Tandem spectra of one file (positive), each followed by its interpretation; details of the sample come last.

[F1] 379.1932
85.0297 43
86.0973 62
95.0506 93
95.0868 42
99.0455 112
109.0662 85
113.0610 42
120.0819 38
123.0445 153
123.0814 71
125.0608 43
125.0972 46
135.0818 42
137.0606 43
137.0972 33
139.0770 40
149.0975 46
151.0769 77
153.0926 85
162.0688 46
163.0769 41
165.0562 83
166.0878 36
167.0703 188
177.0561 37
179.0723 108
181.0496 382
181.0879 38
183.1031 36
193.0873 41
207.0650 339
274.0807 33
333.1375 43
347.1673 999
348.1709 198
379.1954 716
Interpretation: Likely formula C15H32O9 ([M+Na]+, ion C15H32NaO9+). Another ion of the same compound would help confirm this. Retention time: 120 s.
Assigned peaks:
  123.0445 C7H7O2+
  123.0814 C8H11O+
  125.0608 C7H9O2+
  125.0972 C8H13O+
  137.0606 C8H9O2+
  167.0703 C9H11O3+
  181.0496 C9H9O4+ (loss of C6H23NaO5)
  347.1673 C14H28NaO8+ (loss of CH4O)
  379.1954 C15H32NaO9+ precursor

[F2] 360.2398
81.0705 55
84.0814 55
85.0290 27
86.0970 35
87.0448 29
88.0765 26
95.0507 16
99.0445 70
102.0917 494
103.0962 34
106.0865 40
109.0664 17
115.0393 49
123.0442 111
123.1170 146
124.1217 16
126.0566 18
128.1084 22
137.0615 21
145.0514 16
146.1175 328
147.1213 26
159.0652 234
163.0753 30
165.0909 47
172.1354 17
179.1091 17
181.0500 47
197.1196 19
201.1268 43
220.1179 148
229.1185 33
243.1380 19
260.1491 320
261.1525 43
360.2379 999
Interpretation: Low-mass fragments fit 146.1175 C7H16NO2+, 123.1170 C9H15+, 123.0442 C7H7O2+, 115.0393 C5H7O3+, 106.0865 C4H12NO2+, 102.0917 C5H12NO+, 99.0445 C5H7O2+, 87.0448 C4H7O2+, 86.0970 C5H12N+, 85.0290 C4H5O2+, 84.0814 C5H10N+, 81.0705 C6H9+. Retention time: 120 s.

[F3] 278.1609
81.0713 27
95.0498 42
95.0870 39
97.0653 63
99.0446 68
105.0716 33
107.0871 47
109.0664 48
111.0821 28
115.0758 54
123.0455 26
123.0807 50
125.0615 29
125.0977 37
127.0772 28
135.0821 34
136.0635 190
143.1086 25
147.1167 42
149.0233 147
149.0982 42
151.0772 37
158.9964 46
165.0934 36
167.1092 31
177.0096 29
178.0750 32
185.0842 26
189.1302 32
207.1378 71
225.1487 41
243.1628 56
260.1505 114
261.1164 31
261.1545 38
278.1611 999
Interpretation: Tentative composition C12H24NO6+. Another ion of the same compound would help confirm this. Retention time: 121 s.

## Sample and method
Listed for the study as a whole: Homo sapiens, environmental samples
Instrument: Orbitrap (Q-Exactive)
Preparation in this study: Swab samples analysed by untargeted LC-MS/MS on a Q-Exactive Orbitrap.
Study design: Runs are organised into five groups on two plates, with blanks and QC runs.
Material: swab
Accession: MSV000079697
